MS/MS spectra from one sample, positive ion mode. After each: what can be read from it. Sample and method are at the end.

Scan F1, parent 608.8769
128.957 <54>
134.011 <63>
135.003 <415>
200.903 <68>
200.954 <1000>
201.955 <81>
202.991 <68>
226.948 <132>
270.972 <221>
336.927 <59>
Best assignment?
Reads as inorganic or metal-containing ion. (p = 0.80). Elutes at 10.5 min.

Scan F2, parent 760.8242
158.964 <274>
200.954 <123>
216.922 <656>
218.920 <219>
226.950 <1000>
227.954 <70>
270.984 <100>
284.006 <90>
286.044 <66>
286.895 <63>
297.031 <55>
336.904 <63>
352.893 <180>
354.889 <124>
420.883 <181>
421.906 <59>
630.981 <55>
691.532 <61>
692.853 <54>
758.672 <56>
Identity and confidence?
Probably not a sample metabolite as such: salt cluster ion, C10H10O20ClNa12+. (p = 0.61). Elutes at 10.5 min.

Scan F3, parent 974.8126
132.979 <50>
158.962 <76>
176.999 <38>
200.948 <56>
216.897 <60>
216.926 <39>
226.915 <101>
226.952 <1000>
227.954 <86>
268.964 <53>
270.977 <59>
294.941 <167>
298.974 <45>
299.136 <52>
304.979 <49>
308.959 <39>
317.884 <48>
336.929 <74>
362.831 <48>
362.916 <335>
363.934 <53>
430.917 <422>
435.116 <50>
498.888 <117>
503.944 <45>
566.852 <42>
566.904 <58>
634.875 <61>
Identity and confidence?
Probably not a sample metabolite as such: salt cluster ion, C14H14O28Na15+. (p = 0.67). Elutes at 10.3 min.

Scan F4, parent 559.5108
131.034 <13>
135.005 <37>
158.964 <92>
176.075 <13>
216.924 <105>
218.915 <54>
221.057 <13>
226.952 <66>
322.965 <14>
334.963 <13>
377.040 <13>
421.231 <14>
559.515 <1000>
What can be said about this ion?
Reads as inorganic or metal-containing ion. (p = 0.80). Elutes at 9.8 min.

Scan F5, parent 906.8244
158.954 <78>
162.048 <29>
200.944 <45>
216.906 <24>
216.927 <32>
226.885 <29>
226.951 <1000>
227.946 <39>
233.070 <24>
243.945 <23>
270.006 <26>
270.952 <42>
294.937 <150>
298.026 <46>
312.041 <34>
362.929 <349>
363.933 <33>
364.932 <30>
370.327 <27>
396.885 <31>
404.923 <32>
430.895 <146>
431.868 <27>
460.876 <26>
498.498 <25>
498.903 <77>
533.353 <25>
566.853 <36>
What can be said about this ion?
Probably not a sample metabolite as such: salt cluster ion, C13H13O26Na14+. A better scan would help confirm this. (p = 0.88). Elutes at 10.0 min.

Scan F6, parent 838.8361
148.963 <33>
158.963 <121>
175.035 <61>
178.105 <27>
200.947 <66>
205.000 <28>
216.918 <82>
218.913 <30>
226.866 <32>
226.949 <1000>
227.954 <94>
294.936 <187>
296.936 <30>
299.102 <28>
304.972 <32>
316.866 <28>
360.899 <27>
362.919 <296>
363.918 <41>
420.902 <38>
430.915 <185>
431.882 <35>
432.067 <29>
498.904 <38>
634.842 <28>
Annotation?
Probably not a sample metabolite as such: salt cluster ion, C12H8O20F6Na11+. (p = 0.89). Elutes at 9.8 min.

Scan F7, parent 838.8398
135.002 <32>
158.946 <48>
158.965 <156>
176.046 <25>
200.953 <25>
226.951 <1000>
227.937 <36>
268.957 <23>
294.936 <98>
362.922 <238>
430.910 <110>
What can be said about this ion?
Probably not a sample metabolite as such: salt cluster ion, C12H8O20F6Na11+. (p = 0.89). Elutes at 10.4 min.

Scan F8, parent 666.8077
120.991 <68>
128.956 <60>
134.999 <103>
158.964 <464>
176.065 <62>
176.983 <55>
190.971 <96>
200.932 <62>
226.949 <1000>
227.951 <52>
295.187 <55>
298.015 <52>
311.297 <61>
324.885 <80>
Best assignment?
Reads as inorganic or metal-containing ion. (p = 0.80). Elutes at 10.9 min.

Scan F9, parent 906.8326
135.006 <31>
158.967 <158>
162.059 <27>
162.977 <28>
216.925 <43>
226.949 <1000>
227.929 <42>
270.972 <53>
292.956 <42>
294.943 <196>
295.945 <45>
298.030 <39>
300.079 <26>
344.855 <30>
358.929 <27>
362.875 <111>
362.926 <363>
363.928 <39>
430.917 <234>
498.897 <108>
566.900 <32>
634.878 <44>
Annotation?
Probably not a sample metabolite as such: salt cluster ion, C13H13O26Na14+. A better scan would help confirm this. (p = 0.87). Elutes at 10.5 min.

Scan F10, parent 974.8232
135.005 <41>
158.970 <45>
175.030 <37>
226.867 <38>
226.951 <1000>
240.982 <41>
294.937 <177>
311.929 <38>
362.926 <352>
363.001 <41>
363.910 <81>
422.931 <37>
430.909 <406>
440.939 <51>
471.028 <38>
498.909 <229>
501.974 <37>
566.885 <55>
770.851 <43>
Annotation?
Probably not a sample metabolite as such: salt cluster ion, C14H14O28Na15+. (p = 0.65). Elutes at 10.3 min.

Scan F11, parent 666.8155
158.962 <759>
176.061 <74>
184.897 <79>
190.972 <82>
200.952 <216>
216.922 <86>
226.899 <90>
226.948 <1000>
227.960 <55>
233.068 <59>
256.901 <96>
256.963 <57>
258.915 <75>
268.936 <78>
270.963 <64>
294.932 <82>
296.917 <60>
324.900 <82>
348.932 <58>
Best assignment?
Reads as inorganic or metal-containing ion. (p = 0.80). Elutes at 10.2 min.

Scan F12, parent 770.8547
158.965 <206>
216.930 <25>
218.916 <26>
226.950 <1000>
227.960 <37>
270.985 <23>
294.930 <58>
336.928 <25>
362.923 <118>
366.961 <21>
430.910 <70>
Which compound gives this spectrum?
Probably not a sample metabolite as such: salt cluster ion, C11H7O18F6Na10+. (p = 0.90). Elutes at 10.2 min.

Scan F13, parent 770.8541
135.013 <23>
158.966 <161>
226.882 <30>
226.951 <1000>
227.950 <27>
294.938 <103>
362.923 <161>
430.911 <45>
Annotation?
Probably not a sample metabolite as such: salt cluster ion, C11H7O18F6Na10+. A better scan would help confirm this. (p = 0.88). Elutes at 10.7 min.

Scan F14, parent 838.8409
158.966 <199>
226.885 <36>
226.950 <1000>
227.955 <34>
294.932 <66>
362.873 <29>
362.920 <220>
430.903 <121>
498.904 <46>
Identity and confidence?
Probably not a sample metabolite as such: salt cluster ion, C12H8O20F6Na11+. (p = 0.89). Elutes at 10.9 min.

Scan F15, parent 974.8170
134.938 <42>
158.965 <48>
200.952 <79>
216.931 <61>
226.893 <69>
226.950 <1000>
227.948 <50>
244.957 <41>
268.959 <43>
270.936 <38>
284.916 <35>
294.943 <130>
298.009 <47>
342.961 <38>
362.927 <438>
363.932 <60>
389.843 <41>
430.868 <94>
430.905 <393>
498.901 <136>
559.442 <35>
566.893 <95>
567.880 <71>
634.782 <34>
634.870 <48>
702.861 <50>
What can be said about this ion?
Ion formula probably C63H108NO6+. A better scan would help confirm this. Much of the strong signal is not assigned to this ion. Elutes at 10.0 min.

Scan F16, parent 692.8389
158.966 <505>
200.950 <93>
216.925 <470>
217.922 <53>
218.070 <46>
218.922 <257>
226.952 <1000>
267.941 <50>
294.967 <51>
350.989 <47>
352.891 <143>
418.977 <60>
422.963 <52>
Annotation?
Reads as inorganic or metal-containing ion. (p = 0.80). Elutes at 10.3 min.

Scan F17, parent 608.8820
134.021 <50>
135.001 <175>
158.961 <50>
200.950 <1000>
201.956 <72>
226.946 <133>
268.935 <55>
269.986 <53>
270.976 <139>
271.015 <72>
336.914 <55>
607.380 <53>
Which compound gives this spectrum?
Reads as inorganic or metal-containing ion. (p = 0.80). Elutes at 10.0 min.

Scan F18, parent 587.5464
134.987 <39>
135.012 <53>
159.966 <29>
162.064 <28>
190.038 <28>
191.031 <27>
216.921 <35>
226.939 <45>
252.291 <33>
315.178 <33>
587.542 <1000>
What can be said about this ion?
Reads as inorganic or metal-containing ion. A better scan would help confirm this. (p = 0.78). Elutes at 10.6 min.

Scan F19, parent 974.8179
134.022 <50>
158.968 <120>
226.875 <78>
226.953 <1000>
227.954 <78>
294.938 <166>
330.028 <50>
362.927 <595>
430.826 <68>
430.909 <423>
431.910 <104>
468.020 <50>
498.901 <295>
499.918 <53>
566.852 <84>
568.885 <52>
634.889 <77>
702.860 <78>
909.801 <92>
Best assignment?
Ion formula probably C63H108NO6+. A better scan would help confirm this. Much of the strong signal is not assigned to this ion. Elutes at 10.9 min.

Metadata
Source given for the study: animalia
MS platform: maXis
Preparation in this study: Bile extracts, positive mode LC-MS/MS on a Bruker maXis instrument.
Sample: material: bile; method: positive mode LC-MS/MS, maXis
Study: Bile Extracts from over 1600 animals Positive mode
Tags: Bile Acids, Animals, Bile Salts
